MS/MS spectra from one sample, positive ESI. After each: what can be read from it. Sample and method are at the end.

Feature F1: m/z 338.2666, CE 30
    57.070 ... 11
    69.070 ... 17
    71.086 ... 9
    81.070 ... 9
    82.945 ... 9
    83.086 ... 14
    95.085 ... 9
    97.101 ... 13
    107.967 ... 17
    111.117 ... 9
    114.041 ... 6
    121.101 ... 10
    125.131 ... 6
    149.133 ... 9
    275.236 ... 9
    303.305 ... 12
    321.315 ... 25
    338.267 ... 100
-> Ion formula C18H37NNaO3+; adduct and structure open. Another ion of the same compound would help confirm this. The spectrum may be mixed. Eluted at 1076 s.
Peak assignments: 57.070 C4H9+; 69.070 C5H9+; 71.086 C5H11+; 81.070 C6H9+; 83.086 C6H11+; 95.085 C7H11+; 97.101 C7H13+; 111.117 C8H15+; 121.101 C9H13+; 149.133 C11H17+ loss of C7H20NNaO3; 275.236 C17H32NaO+ loss of CH5NO2; 338.267 C18H37NNaO3+ (precursor)

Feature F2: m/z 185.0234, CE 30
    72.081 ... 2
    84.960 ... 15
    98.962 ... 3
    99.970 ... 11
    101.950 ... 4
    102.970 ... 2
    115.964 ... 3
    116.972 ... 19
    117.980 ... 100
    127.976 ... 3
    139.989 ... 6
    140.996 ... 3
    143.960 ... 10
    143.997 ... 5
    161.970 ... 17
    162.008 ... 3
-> Reads as inorganic or metal-containing ion. The spectrum may be mixed. Eluted at 1082 s.

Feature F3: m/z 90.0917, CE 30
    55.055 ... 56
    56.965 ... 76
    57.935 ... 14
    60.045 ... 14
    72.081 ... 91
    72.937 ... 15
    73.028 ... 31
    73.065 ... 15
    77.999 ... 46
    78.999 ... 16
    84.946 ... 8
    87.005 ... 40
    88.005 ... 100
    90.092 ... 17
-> Ion C4H12NO+, likely [M+H]+ of C4H11NO; structure open. Much of the strong signal is not assigned to this ion. The spectrum may be mixed. Eluted at 1058 s.

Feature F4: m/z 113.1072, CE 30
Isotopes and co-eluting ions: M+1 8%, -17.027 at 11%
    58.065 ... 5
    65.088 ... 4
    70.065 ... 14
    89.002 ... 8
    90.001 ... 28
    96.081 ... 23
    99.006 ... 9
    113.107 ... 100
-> Ion formula C6H13N2+; adduct and structure open. Eluted at 1101 s.

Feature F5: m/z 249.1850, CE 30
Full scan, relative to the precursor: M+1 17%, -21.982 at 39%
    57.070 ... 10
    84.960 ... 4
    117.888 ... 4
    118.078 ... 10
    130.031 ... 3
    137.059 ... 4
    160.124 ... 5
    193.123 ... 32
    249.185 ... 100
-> Likely 3',5'-Bis(tert-butyl)-4'-hydroxyacetophenone, CC(=O)c1cc(C(C)(C)C)c(O)c(C(C)(C)C)c1 (C16H24O2, [M+H]+). Eluted at 1053 s.
Peak assignments: 57.070 C4H9+ (piece *C(C)(C)C); 118.078 C9H10+•; 137.059 C8H9O2+ loss of C8H16; 160.124 C12H16+•; 193.123 C12H17O2+ (piece *c1cc(C(C)=O)cc(C(C)(C)C)c1O); 249.185 C16H25O2+ (precursor)
Structure candidates for C16H24O2 [M+H]+, most likely first: 3',5'-Bis(tert-butyl)-4'-hydroxyacetophenone, CC(=O)c1cc(C(C)(C)C)c(O)c(C(C)(C)C)c1 (0.73); 1-(3,5-ditert-butyl-2-hydroxyphenyl)ethanone, CC(=O)c1cc(C(C)(C)C)cc(C(C)(C)C)c1O (0.03); 7-tert-butyl-2,2,8-trimethyl-3,4-dihydrochromen-6-ol, Cc1c2c(cc(O)c1C(C)(C)C)CCC(C)(C)O2 (0.03); not listed (0.21)

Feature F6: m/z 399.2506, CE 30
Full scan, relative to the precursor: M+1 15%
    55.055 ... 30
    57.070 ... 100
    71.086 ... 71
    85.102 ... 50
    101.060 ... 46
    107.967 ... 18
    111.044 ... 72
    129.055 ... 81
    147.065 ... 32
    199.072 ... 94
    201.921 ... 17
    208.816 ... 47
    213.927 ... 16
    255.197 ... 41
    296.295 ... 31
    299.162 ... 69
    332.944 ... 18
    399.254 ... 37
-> Tri(butoxyethyl)phosphate, CCCCOCCOP(=O)(OCCOCCCC)OCCOCCCC; C18H39O7P, [M+H]+. No standard was run. Class: Organic phosphoric acids and derivatives. This scan alone may not settle the call. Eluted at 1080 s.
Peak assignments: 55.055 C4H7+; 57.070 C4H9+ (piece *CCCC); 71.086 C5H11+; 85.102 C6H13+; 101.060 C5H9O2+; 111.044 C6H7O2+; 129.055 C6H9O3+; 147.065 C6H11O4+; 199.072 C6H16O5P+; 299.162 C12H28O6P+ (piece *OP(=O)(OCCOCCCC)OCCOCCCC); 399.254 C18H40O7P+ (precursor)
Structure candidates for C18H39O7P [M+H]+, most likely first: Tri(butoxyethyl)phosphate, CCCCOCCOP(=O)(OCCOCCCC)OCCOCCCC (0.91); not listed (0.09)

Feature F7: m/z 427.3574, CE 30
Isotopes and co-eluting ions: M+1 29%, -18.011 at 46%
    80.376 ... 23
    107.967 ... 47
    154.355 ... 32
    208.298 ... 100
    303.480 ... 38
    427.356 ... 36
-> Ion formula C29H47O2+; adduct and structure open. This scan alone may not settle the call. Much of the strong signal is not assigned to this ion. Eluted at 1083 s.

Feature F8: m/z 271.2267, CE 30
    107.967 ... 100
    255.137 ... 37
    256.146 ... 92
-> Ion formula probably C16H31O3+. Another ion of the same compound would help confirm this. The spectrum may be mixed. Eluted at 1057 s.

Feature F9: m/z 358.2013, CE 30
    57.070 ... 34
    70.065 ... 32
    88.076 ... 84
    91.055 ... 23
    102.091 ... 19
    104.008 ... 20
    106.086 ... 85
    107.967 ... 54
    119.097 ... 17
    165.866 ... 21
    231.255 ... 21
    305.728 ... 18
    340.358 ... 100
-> By mass alone: 106.086 C4H12NO2+, 102.091 C5H12NO+, 91.055 C7H7+, 88.076 C4H10NO+, 70.065 C4H8N+, 57.070 C4H9+. The spectrum may be mixed. Eluted at 1085 s.

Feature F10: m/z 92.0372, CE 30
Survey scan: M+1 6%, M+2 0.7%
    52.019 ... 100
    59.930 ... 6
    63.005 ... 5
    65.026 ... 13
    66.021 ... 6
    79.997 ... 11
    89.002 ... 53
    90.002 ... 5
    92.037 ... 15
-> Neutral losses: HCN to 65.026. By mass alone: 52.019 C3H2N+. Eluted at 1067 s.

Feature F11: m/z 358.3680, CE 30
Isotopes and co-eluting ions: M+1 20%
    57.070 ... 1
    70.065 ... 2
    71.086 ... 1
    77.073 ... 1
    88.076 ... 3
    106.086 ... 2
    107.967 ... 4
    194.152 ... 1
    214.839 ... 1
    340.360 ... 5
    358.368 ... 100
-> Ion formula C22H48NO2+; adduct and structure open. Eluted at 1086 s.

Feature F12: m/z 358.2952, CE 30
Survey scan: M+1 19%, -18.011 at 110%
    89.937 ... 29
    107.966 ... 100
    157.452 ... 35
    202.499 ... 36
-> Ion formula probably C20H40NO4+. Another ion of the same compound would help confirm this. Much of the strong signal is not assigned to this ion. Eluted at 1062 s.

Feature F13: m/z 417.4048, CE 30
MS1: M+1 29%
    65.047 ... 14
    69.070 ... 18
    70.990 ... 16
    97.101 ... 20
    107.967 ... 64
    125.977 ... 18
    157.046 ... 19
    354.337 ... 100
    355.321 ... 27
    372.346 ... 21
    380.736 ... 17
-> Neutral losses: C2H7N to 372.346. By mass alone: 97.101 C7H13+, 69.070 C5H9+. Eluted at 1088 s.

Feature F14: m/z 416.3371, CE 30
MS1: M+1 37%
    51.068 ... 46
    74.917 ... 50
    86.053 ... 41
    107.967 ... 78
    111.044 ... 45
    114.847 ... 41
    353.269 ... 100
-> Ion formula probably C23H46NO5+. Much of the strong signal is not assigned to this ion. Eluted at 1065 s.

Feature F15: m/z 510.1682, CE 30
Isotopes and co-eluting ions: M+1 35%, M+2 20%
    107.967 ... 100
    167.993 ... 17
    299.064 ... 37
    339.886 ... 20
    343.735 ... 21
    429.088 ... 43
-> Reads as siloxane background ion. Eluted at 1064 s.

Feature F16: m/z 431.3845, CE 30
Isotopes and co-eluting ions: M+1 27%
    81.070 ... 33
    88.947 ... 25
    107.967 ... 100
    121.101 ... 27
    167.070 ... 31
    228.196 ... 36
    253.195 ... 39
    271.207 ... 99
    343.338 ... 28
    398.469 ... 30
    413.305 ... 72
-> By mass alone: 121.101 C9H13+, 81.070 C6H9+. Eluted at 1072 s.

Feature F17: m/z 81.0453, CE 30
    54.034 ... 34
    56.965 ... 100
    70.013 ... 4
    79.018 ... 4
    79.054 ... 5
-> Neutral losses: HCN to 54.034. By mass alone: 54.034 C3H4N+. The spectrum may be mixed. Eluted at 1095 s.

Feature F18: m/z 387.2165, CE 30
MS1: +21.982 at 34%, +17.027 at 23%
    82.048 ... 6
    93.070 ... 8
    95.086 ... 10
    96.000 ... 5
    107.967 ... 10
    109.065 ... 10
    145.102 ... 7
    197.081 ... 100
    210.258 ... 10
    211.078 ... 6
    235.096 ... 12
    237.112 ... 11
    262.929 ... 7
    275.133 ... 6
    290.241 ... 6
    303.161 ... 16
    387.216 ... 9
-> By mass alone: 145.102 C11H13+, 95.086 C7H11+, 93.070 C7H9+. Eluted at 1073 s.

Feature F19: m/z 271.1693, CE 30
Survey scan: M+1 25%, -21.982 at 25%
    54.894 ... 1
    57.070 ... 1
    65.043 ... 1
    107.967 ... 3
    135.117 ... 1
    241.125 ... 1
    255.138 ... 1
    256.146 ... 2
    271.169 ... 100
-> By mass alone: 135.117 C10H15+, 57.070 C4H9+. Eluted at 1056 s.

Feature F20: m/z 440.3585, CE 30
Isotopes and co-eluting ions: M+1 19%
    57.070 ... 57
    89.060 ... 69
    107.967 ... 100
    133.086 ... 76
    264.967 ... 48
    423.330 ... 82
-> Ion formula probably C22H50NO7+. Eluted at 1071 s.

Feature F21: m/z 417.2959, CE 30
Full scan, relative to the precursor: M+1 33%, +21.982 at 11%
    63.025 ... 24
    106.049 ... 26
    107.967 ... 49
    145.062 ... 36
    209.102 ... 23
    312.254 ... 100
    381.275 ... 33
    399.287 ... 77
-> Ion formula probably C21H41N2O6+. Eluted at 1050 s.
Peak assignments: 106.049 C3H8NO3+; 145.062 C5H9N2O3+; 209.102 C8H17O6+; 312.254 C18H34NO3+ loss of C3H7NO3; 381.275 C21H37N2O4+ loss of 2 H2O; 399.287 C21H39N2O5+ loss of H2O

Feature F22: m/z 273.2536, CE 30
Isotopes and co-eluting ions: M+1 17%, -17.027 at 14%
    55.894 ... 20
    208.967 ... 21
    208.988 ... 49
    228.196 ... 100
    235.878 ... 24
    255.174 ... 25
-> Ion formula probably C15H33N2O2+. Eluted at 1083 s.

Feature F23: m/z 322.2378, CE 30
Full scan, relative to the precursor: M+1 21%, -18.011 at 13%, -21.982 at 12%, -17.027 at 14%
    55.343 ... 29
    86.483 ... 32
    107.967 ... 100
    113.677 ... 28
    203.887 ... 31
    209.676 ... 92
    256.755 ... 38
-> Ion formula probably C19H32NO3+. Much of the strong signal is not assigned to this ion. Eluted at 1062 s.

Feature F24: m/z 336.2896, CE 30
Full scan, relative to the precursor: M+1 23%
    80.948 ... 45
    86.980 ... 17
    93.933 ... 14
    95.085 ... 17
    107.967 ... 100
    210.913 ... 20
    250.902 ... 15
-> Ion formula probably C21H38NO2+. Much of the strong signal is not assigned to this ion. Eluted at 1048 s.

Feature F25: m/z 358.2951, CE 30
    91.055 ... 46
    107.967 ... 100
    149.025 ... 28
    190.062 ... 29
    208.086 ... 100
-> Ion formula probably C20H40NO4+. Another ion of the same compound would help confirm this. The spectrum may be mixed. Eluted at 1083 s.

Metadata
Instrument: Thermo Q Exactive Orbitrap
Preparation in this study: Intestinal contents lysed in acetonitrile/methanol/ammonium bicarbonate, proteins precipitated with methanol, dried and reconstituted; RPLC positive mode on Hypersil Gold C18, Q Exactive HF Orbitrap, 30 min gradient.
Run type: pooled QC
Sample metadata: chromatography: Reversed phase; Thermo Hypersil GOLD aQ (100 x 2.1mm,1.9um); material: Feces
Dataset: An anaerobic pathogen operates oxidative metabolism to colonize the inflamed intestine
